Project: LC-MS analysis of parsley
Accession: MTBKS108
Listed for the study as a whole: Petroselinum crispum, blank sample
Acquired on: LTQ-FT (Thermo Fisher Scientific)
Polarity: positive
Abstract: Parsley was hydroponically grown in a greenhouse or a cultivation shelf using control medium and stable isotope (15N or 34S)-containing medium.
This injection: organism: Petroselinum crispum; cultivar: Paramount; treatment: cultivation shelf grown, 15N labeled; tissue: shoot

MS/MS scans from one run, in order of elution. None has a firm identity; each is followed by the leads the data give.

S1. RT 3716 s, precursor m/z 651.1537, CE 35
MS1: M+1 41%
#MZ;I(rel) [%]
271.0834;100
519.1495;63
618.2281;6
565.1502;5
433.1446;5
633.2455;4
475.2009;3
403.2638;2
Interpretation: Composition C29H31O17+; not identified further. A better scan would help confirm this.

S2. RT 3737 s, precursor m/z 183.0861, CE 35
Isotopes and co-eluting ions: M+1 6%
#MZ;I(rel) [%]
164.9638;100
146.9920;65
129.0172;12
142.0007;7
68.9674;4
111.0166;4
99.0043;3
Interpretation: Ion formula probably C6H15O6+. Some main peaks are unassigned, so the spectrum may be mixed.

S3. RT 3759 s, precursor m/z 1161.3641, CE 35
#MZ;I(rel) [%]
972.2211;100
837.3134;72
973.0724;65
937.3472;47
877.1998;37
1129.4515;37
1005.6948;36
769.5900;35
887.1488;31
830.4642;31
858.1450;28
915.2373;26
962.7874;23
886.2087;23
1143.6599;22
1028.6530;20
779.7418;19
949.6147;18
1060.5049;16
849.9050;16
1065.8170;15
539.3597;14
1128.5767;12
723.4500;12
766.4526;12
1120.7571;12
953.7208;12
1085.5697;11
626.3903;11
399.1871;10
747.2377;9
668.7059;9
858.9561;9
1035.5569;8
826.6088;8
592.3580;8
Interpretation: Ion formula probably C54H65O28+. Some main peaks are unassigned, so the spectrum may be mixed. The spectrum may be mixed.

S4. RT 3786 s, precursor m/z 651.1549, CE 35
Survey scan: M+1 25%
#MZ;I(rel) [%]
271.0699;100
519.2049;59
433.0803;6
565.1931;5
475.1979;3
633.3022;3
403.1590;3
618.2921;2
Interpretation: Tentative formulas, best first: C37H26F3N2O4S+ (85% of fragment height). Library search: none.

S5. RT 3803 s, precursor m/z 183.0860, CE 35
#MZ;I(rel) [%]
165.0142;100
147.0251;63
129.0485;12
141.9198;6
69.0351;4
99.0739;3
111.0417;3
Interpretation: Ion formula probably C6H15O6+. Some main peaks are unassigned, so the spectrum may be mixed.

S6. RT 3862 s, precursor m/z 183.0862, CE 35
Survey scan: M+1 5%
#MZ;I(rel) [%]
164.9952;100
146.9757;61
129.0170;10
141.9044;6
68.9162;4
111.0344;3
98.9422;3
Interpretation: Ion formula probably C6H15O6+. Some main peaks are unassigned, so the spectrum may be mixed.

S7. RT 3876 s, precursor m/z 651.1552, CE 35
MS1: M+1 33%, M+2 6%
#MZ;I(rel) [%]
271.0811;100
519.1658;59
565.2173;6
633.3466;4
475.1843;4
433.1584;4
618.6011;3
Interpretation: Tentative formulas, best first: C21H37N2O17P2+ (71% of fragment height). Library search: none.

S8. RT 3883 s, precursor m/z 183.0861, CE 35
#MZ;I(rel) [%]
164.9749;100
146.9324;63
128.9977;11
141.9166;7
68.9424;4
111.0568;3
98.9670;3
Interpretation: Ion formula probably C6H15O6+. A better scan would help confirm this. Some main peaks are unassigned, so the spectrum may be mixed.
